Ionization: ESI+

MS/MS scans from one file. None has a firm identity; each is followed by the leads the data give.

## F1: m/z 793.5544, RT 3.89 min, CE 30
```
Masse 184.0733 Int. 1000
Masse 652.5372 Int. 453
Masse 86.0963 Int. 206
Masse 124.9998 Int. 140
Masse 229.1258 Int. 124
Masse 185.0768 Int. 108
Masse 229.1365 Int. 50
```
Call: Losses from the precursor: C2H8NO4P to 652.5372. Best ion formula, uncertain: C45H79NO8P+. What was isolated is the M+1 isotope of that ion.

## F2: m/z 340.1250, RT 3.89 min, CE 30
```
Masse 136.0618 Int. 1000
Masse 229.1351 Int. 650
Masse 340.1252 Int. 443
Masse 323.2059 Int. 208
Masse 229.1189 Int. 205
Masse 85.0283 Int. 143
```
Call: Low-mass fragments fit 136.0618 C5H6N5+, 85.0283 C4H5O2+.

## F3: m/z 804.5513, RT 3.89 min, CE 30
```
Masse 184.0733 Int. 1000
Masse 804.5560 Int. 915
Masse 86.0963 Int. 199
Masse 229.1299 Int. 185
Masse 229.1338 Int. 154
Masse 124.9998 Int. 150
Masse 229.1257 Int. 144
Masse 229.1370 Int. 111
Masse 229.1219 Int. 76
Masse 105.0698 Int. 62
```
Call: Fragment formulas: 184.0733 C5H15NO4P+, 124.9998 C2H6O4P+, 105.0698 C8H9+, 86.0963 C5H12N+. Likely the lipid PC 38:7 (C46H78NO8P, [M+H]+).

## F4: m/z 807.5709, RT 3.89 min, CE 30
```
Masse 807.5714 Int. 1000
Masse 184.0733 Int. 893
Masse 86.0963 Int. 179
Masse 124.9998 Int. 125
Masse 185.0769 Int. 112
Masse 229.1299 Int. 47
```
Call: Likely the lipid PC 38:6 (C46H80NO8P, [M+H]+). What was isolated is the M+1 isotope of that ion.

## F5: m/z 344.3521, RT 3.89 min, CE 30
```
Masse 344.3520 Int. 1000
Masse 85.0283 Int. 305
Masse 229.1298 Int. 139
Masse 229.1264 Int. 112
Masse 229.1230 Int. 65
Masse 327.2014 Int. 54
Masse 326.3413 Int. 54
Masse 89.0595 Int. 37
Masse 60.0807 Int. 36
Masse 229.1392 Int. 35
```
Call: Losses from the precursor: H2O to 326.3413. Fragments: 326.3413 C21H44NO+, 60.0807 C3H10N+. Best ion formula, uncertain: C21H46NO2+.

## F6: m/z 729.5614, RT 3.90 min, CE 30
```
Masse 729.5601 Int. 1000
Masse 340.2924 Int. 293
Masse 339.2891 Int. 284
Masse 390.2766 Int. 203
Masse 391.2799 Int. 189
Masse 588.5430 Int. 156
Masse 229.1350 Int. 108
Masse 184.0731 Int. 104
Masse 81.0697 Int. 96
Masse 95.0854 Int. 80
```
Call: Losses from the precursor: C2H8NO4P to 588.5430. The ion is C41H79NO7P+. What was isolated is the M+1 isotope of that ion.

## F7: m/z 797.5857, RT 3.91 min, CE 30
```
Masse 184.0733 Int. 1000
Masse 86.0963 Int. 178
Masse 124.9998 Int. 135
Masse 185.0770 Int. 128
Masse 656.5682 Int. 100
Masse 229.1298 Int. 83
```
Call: Losses from the precursor: C2H8NO4P to 656.5682. Low-mass fragments fit 86.0963 C5H12N+.

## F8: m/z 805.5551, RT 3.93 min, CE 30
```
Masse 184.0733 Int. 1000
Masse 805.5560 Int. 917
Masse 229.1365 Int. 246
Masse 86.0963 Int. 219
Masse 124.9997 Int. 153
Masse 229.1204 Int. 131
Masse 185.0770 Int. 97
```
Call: Tentatively the lipid PC 38:7 (C46H78NO8P, [M+H]+). What was isolated is the M+1 isotope of that ion.

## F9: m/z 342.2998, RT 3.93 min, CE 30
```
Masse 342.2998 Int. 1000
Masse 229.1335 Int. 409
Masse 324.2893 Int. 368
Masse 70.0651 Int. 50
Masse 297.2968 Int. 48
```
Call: Losses from the precursor: H2O to 324.2893. Assigned ions: 324.2893 C20H38NO2+, 70.0651 C4H8N+. Best ion formula, uncertain: C20H40NO3+.

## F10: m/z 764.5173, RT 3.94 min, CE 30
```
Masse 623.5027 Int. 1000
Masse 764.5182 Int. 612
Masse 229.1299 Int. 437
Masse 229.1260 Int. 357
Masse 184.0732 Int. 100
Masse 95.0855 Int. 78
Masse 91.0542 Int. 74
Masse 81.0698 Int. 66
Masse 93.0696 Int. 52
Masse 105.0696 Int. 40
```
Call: Low-mass fragments fit 95.0855 C7H11+, 93.0696 C7H9+, 91.0542 C7H7+, 81.0698 C6H9+.

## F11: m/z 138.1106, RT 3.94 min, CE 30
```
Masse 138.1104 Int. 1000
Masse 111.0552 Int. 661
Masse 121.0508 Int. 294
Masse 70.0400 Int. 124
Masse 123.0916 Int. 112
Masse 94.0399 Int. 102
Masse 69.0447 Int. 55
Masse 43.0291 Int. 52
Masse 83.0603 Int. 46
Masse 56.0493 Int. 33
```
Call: The ion is C8H13N2+. What was isolated is the M+1 isotope of that ion.

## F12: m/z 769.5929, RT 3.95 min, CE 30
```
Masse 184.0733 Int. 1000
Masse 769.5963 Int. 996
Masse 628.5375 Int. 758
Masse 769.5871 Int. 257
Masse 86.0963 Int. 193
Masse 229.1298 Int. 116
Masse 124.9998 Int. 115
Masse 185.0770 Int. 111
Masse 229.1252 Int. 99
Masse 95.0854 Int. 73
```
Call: Likely the lipid PC O-36:4 (C44H82NO7P, [M+H]+). What was isolated is the M+1 isotope of that ion.

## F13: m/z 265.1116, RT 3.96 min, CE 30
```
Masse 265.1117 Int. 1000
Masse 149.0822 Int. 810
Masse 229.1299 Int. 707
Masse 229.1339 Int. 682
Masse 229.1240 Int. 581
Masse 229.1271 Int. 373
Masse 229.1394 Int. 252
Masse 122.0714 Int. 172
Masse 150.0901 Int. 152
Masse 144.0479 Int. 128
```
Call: Best ion formula, uncertain: C12H17N4OS+. This spectrum alone may not be enough to confirm it. Much of the strong signal is not assigned to this ion.

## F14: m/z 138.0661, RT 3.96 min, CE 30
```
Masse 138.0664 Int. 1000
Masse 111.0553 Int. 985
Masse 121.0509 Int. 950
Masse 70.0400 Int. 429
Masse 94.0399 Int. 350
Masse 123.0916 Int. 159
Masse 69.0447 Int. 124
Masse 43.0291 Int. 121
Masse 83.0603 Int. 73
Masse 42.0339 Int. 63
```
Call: Losses from the precursor: HCN to 111.0553. Peaks explained: 111.0553 C5H7N2O+, 94.0399 C4H4N3+, 83.0603 C4H7N2+, 69.0447 C3H5N2+, 42.0339 C2H4N+. Ion C6H8N3O+, likely [M+H]+ of C6H7N3O; structure open.
Possible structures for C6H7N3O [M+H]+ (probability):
  3,4a,5,6-tetrahydropyrrolo[2,3-d]pyrimidin-4-one, O=C1NC=NC2=NCCC12: 0.07
  6-aminonicotinamide, NC(=O)c1ccc(N)nc1: 0.04
  something else: 0.89

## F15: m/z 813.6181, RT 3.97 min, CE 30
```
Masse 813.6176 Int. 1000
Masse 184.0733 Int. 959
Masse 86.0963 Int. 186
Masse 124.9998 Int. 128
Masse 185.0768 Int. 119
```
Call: [M+H]+ of PC 38:3, C46H86NO8P. What was isolated is the M+1 isotope of that ion.

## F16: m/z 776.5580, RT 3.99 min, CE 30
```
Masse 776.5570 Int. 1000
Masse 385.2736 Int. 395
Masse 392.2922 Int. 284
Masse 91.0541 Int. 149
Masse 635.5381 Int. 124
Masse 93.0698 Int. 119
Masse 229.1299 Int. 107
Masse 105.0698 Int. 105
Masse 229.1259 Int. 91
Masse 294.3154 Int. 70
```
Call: Losses from the precursor: C2H8NO4P to 635.5381. Fragment formulas: 392.2922 C20H43NO4P+, 385.2736 C25H37O3+, 294.3154 C20H40N+, 105.0698 C8H9+, 93.0698 C7H9+, 91.0541 C7H7+. Ion C45H79NO7P+, likely [M+H]+ of C45H78NO7P; structure open.

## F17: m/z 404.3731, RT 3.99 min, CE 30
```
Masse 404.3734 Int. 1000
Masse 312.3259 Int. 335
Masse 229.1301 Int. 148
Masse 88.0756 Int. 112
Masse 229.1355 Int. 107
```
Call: Fragments: 312.3259 C20H42NO+, 88.0756 C4H10NO+. Best ion formula, uncertain: C23H50NO4+.

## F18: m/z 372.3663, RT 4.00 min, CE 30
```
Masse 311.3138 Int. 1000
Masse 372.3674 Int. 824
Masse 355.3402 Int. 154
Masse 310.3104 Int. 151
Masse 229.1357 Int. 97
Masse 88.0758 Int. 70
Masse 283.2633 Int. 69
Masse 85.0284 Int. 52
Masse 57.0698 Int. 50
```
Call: Losses from the precursor: NH3 to 355.3402. The ion is C22H47N2O2+. What was isolated is the M+1 isotope of that ion.

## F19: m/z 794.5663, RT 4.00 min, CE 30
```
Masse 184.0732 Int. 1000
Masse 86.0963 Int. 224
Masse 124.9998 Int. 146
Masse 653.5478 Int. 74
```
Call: Fragments: 184.0732 C5H15NO4P+, 124.9998 C2H6O4P+, 86.0963 C5H12N+. Best ion formula, uncertain: C45H81NO8P+.

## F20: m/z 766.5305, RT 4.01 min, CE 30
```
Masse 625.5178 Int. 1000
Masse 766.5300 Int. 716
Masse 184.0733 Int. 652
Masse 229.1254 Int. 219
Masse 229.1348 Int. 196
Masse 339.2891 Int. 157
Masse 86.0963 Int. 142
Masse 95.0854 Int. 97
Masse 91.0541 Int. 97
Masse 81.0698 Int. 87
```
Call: Low-mass fragments fit 95.0854 C7H11+, 91.0541 C7H7+, 86.0963 C5H12N+, 81.0698 C6H9+.

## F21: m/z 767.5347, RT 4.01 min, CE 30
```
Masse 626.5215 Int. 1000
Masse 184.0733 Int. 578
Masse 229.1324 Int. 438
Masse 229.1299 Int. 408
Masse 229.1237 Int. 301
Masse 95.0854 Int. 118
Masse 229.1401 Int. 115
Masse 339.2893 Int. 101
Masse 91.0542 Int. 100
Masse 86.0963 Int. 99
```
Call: Low-mass fragments fit 95.0854 C7H11+, 91.0542 C7H7+, 86.0963 C5H12N+.

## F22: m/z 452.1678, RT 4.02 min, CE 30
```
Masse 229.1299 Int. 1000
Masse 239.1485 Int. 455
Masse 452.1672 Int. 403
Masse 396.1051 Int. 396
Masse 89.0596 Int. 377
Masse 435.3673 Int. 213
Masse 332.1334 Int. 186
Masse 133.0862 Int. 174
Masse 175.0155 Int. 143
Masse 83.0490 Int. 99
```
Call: Losses from the precursor: C4H8 to 396.1051. Low-mass fragments fit 133.0862 C6H13O3+, 89.0596 C4H9O2+, 83.0490 C5H7O+.

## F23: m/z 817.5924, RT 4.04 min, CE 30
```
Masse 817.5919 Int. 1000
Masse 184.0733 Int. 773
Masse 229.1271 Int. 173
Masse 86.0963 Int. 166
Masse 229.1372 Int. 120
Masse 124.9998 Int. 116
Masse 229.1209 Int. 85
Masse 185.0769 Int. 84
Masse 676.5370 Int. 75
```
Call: Best ion formula, uncertain: C48H83NO7P+. What was isolated is the M+1 isotope of that ion.

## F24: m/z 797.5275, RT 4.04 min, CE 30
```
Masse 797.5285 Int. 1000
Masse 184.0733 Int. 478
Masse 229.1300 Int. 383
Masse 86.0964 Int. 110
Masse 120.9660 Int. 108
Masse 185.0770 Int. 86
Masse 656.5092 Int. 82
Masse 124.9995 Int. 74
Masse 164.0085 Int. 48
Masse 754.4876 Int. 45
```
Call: Losses from the precursor: C2H8NO4P to 656.5092. Low-mass fragments fit 86.0964 C5H12N+.

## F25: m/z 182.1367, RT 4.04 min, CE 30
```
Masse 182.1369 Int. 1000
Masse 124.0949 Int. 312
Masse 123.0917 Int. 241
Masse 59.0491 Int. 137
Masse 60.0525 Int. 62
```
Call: Ion C10H17N2O+, likely [M+H]+ of C10H16N2O; structure open. What was isolated is the M+1 isotope of that ion.

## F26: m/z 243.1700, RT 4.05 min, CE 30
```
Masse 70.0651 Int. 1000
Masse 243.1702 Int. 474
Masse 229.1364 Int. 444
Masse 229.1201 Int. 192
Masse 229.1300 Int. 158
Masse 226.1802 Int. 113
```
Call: Ion C12H23N2O3+, likely [M+H]+ of C12H22N2O3; structure open.

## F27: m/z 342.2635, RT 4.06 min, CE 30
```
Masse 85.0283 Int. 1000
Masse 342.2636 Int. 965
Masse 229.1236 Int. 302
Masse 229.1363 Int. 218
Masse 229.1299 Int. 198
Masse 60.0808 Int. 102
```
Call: Peaks explained: 85.0283 C4H5O2+, 60.0808 C3H10N+. Best ion formula, uncertain: C19H36NO4+.

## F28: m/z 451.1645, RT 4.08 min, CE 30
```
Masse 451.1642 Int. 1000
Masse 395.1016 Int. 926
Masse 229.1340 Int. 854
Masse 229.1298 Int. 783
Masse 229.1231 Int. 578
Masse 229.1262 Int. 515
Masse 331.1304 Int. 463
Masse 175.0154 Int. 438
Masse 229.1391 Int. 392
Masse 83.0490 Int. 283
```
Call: Losses from the precursor: C4H8 to 395.1016. Low-mass fragments fit 83.0490 C5H7O+.

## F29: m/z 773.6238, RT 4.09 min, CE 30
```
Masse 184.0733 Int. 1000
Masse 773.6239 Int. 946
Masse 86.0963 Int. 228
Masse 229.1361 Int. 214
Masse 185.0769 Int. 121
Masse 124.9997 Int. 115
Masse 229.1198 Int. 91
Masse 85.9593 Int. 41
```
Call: [M+H]+ of PC O-36:2, C44H86NO7P. What was isolated is the M+1 isotope of that ion.

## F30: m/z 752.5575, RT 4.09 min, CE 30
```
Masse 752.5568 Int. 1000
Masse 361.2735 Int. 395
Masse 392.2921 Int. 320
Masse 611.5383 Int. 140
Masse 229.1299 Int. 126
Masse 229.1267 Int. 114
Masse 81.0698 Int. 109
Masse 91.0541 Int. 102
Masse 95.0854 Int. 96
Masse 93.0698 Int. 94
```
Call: Losses from the precursor: C2H8NO4P to 611.5383. Fragments: 611.5383 C41H71O3+, 392.2921 C20H43NO4P+, 361.2735 C23H37O3+, 95.0854 C7H11+, 91.0541 C7H7+, 81.0698 C6H9+. Ion C43H79NO7P+, likely [M+H]+ of C43H78NO7P; structure open.

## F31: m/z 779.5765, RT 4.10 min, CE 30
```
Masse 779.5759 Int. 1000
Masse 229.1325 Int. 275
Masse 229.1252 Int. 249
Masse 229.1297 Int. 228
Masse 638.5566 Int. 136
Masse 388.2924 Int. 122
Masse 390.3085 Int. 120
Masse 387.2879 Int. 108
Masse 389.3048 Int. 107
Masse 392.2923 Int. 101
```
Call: Losses from the precursor: C2H8NO4P to 638.5566. Best ion formula, uncertain: C45H81NO7P+. What was isolated is the M+1 isotope of that ion.

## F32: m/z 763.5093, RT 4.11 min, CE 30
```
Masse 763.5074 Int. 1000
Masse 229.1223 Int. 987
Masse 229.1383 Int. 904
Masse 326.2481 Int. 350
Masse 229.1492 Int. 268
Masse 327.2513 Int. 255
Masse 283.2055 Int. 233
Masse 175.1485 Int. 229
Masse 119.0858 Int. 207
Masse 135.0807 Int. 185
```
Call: Low-mass fragments fit 135.0807 C9H11O+, 119.0858 C9H11+.

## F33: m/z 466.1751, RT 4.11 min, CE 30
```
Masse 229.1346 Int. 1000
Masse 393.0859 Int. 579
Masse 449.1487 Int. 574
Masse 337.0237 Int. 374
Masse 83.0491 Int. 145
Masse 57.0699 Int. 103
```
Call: Losses from the precursor: NH3 to 449.1487. Low-mass fragments fit 83.0491 C5H7O+, 57.0699 C4H9+.

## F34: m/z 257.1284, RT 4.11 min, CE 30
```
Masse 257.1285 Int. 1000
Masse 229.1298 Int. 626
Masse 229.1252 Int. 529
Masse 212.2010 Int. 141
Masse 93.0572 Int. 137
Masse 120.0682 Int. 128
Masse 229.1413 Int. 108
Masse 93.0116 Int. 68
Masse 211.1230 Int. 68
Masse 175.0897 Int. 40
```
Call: Losses from the precursor: CH2O2 to 211.1230. Best ion formula, uncertain: C15H17N2O2+.
